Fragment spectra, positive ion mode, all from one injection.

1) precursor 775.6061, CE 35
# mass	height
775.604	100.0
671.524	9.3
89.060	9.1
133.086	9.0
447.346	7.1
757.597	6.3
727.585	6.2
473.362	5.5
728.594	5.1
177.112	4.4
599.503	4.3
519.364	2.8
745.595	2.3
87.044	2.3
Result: Best ion formula, uncertain: C45H84NaO8+. This ion alone may not settle the call. Estimated probability 0.74. The spectrum may be mixed. RT 9.1 min.
Fragment ions: m/z 87.044 C4H7O2+ | m/z 473.362 C28H50NaO4+ | m/z 519.364 C29H52NaO6+ | m/z 599.503 C37H68NaO4+ | m/z 727.585 C44H80NaO6+ loss of CH4O2 | m/z 728.594 C44H81NaO6+• | m/z 745.595 C44H82NaO7+ loss of CH2O | m/z 757.597 C45H82NaO7+ loss of H2O | m/z 775.604 C45H84NaO8+ (precursor)

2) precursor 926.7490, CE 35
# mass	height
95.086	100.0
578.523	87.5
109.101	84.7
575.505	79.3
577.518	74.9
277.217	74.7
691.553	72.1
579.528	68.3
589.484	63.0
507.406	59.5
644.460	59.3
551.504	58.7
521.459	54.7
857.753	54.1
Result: Fragments with one fitting formula: 109.101 C8H13+, 95.086 C7H11+. Formula: undetermined. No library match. RT 9.1 min.

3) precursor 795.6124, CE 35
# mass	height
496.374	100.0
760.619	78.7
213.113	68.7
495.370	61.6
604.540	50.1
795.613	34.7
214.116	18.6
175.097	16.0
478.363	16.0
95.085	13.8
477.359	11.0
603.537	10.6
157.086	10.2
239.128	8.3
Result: Best ion formula, uncertain: C48H84NaO7+. The spectrum may be mixed. RT 9.1 min.
Fragment ions: m/z 95.085 C7H11+ | m/z 157.086 C8H13O3+ | m/z 175.097 C8H15O4+ | m/z 213.113 C11H17O4+ | m/z 239.128 C13H19O4+ | m/z 477.359 C29H49O5+ | m/z 495.370 C29H51O6+ | m/z 603.537 C39H71O4+ | m/z 795.613 C48H84NaO7+ (precursor)

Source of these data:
Sample origin: Homo sapiens
Acquired on: Obitrap ID-X Tribrid
Sample metadata: decomposition stage: Fresh; method: reversed-phase C18, positive ESI, lipidomics; time: 2-10 days (fresh, pre-placement); material: tibial bone; clinical group: deceased body donor
Dataset: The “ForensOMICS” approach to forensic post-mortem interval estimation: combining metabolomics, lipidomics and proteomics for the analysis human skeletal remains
